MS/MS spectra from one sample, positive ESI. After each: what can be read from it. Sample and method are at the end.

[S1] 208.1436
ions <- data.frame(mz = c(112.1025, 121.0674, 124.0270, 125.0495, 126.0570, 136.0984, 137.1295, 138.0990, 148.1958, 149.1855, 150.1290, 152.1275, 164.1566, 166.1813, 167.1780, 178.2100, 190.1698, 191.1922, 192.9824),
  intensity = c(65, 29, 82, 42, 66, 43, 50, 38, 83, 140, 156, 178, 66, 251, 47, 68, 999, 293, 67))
Composition C11H18N3O+; not identified further. A better scan would help confirm this. Much of the strong signal is not assigned to this ion. RT = 491 s

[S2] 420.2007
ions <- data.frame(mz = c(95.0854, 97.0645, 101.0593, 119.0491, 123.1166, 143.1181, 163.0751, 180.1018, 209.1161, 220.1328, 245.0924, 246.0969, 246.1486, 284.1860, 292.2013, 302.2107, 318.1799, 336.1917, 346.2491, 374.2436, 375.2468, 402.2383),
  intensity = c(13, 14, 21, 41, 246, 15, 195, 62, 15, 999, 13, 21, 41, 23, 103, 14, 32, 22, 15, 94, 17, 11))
Low-mass fragments fit 123.1166 C9H15+. Candidate ion formulas, none certain: C22H30NO7+ (score 0.44, explains 80%). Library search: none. RT = 413 s

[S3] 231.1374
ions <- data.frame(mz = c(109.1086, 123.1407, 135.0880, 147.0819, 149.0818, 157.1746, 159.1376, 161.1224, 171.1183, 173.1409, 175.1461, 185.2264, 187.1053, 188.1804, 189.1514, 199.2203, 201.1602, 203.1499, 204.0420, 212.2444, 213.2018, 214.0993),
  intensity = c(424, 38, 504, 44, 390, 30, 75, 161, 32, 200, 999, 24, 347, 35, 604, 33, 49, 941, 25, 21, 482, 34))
Tentative composition C15H19O2+. Much of the strong signal is not assigned to this ion. RT = 412 s

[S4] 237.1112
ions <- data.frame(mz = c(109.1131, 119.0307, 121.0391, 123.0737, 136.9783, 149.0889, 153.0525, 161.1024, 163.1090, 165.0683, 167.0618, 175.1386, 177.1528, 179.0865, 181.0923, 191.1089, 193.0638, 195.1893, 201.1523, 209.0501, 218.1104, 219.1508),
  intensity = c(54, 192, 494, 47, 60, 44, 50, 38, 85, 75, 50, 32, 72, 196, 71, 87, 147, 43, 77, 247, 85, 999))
Composition C13H17O4+; not identified further. A better scan would help confirm this. Much of the strong signal is not assigned to this ion. RT = 479 s

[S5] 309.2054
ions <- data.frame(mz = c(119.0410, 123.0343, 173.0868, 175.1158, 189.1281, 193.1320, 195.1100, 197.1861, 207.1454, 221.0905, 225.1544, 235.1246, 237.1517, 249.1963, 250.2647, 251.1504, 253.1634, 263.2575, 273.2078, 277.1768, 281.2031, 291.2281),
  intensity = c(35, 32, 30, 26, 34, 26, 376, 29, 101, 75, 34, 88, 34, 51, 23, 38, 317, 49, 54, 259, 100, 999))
Tentative composition C18H29O4+. A better scan would help confirm this. Much of the strong signal is not assigned to this ion. RT = 511 s

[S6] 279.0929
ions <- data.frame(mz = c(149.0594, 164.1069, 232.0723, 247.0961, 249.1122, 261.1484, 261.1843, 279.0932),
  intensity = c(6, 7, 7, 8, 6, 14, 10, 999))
Tentative composition C18H16OP+. A better scan would help confirm this. RT = 400 s

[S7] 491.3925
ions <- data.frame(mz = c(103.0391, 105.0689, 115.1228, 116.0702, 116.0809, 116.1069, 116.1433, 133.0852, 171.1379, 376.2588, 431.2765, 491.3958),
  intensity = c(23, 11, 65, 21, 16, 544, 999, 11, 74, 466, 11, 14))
Low-mass fragments fit 116.1433 C7H18N+, 115.1228 C6H15N2+. Candidate ion formulas, none certain: C28H51N4O3+ (score 0.29, explains 97%). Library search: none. RT = 485 s

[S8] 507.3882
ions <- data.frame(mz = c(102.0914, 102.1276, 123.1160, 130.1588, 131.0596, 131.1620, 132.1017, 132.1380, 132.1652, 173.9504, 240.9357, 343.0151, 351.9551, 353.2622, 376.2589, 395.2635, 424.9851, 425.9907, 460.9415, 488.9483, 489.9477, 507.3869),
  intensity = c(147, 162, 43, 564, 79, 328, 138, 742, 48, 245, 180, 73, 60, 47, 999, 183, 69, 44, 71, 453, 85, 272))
Low-mass fragments fit 132.1380 C7H18NO+, 131.0596 C8H7N2+, 130.1588 C8H20N+, 102.1276 C6H16N+. No formula scored well. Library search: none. RT = 461 s

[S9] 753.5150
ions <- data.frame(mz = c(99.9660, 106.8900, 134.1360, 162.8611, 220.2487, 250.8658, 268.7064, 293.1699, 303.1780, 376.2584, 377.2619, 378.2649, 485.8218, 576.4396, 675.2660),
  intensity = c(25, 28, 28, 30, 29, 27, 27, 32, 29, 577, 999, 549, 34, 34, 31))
The ion at 377.2619 would be the monomer if this is a proton-bound dimer. Candidate ion formulas, none certain: C41H74N2O8P+ (score 0.10, explains 67%). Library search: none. RT = 450 s

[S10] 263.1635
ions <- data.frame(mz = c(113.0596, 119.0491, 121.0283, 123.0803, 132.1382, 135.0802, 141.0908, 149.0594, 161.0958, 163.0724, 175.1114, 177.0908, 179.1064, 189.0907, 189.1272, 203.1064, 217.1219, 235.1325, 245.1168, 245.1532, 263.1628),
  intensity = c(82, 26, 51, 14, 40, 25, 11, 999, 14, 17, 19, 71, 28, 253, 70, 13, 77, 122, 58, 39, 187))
Mass differences fit C2H4 to 235.1325. C16H23O3+; most likely C16H22O3 as [M+H]+. No structure assigned. Estimated probability 0.87. RT = 418 s

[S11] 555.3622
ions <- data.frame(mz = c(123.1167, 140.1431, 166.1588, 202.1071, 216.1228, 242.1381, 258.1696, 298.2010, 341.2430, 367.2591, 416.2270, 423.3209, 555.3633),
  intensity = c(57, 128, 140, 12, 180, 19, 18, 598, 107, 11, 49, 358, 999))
Mass differences fit C5H8O4 to 423.3209. C29H51N2O8+; most likely C29H50N2O8 as [M+H]+. No structure assigned. A better scan would help confirm this. Estimated probability 0.83. RT = 416 s

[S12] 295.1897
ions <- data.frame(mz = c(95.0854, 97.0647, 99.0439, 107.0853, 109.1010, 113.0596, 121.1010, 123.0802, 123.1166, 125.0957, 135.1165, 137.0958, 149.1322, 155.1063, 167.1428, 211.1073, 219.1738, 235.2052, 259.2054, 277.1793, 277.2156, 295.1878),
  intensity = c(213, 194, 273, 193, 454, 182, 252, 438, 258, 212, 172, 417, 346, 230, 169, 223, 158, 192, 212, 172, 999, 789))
Mass differences fit H2O to 277.1793, C6H10O4 to 149.1322. Composition C17H27O4+; not identified further. Estimated probability 0.98. RT = 408 s

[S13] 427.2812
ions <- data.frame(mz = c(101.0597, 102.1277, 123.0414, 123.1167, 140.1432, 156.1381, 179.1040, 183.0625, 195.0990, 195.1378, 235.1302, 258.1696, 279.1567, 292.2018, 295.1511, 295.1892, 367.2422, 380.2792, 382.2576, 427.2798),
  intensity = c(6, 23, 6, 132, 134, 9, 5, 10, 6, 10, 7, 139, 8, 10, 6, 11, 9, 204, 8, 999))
Low-mass fragments fit 140.1432 C9H18N+, 123.1167 C9H15+, 102.1277 C6H16N+. No formula scored well. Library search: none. RT = 401 s

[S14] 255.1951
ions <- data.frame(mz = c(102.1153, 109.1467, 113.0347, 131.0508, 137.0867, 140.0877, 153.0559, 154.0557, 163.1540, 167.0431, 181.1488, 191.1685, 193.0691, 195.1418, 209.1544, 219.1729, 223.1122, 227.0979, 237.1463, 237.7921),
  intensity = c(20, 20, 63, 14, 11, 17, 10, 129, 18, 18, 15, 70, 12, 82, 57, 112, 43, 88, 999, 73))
Composition C15H27O3+; not identified further. A better scan would help confirm this. Much of the strong signal is not assigned to this ion. RT = 430 s

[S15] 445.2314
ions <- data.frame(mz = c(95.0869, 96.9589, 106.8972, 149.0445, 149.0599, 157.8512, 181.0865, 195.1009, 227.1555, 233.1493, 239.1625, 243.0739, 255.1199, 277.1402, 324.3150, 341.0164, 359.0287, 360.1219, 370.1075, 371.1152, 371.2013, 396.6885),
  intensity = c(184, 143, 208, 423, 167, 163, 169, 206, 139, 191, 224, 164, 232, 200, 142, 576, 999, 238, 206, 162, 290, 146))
Reads as siloxane background ion. A better scan would help confirm this. Estimated probability 0.93. RT = 515 s

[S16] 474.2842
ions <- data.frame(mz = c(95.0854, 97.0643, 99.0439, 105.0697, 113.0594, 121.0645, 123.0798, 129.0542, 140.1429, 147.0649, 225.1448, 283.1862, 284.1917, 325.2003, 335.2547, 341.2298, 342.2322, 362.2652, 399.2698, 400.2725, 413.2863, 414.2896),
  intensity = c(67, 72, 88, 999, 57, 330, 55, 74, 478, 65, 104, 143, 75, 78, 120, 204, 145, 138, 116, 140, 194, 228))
Low-mass fragments fit 140.1429 C9H18N+, 105.0697 C8H9+, 95.0854 C7H11+. No formula scored well. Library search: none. RT = 412 s

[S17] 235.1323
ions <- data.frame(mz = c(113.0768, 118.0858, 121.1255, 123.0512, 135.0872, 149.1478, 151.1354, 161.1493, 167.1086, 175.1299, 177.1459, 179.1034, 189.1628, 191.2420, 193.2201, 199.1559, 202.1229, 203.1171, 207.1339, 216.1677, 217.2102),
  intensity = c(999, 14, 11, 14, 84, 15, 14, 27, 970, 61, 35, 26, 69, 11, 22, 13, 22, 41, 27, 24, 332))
Composition C14H19O3+; not identified further. A better scan would help confirm this. Much of the strong signal is not assigned to this ion. RT = 410 s

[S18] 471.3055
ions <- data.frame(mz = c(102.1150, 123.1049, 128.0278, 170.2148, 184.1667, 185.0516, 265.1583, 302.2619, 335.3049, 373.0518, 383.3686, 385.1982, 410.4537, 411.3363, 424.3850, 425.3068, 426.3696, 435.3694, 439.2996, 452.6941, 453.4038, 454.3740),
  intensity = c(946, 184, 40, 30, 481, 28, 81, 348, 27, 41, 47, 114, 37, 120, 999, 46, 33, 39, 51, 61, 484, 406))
Tentative composition C24H43N2O7+. A better scan would help confirm this. Much of the strong signal is not assigned to this ion. RT = 487 s

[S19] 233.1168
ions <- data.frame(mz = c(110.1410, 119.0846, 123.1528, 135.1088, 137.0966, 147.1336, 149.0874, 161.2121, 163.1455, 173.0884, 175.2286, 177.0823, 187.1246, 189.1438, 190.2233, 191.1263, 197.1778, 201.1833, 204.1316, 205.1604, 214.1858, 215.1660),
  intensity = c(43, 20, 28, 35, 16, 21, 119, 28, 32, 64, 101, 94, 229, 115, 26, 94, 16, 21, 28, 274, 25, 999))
Tentative composition C14H17O3+. A better scan would help confirm this. Much of the strong signal is not assigned to this ion. RT = 421 s

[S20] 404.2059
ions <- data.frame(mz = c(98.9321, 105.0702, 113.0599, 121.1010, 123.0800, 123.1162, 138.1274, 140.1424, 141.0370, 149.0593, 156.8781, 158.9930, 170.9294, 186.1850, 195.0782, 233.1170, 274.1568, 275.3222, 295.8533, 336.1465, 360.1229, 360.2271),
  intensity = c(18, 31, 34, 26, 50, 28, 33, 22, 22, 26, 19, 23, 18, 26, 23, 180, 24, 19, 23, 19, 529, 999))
Tentative composition C22H31ClN3O2+. A better scan would help confirm this. Much of the strong signal is not assigned to this ion. RT = 420 s

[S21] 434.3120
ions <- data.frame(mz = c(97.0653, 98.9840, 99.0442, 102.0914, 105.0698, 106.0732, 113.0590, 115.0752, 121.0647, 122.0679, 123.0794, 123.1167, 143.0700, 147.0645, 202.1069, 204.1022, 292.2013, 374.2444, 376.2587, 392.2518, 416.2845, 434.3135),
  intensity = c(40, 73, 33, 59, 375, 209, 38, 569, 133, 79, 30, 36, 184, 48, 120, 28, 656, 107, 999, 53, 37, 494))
Low-mass fragments fit 105.0698 C8H9+. No formula scored well. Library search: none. RT = 427 s

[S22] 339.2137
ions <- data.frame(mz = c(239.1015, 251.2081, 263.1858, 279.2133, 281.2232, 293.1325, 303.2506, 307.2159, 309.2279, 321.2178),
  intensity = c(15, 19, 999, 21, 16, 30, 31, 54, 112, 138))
Candidate ion formulas, none certain: C19H31O5+ (score 0.08, explains 35%). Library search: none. RT = 425 s

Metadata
Organism: Homo sapiens
Mass spectrometer: LTQ Orbitrap Velos
Sample: treatment: mock infection (control); material: primary lung fibroblasts; method: lipidomics LC-MS/MS, HSST3 column, positive mode; time: 48 h
Dataset: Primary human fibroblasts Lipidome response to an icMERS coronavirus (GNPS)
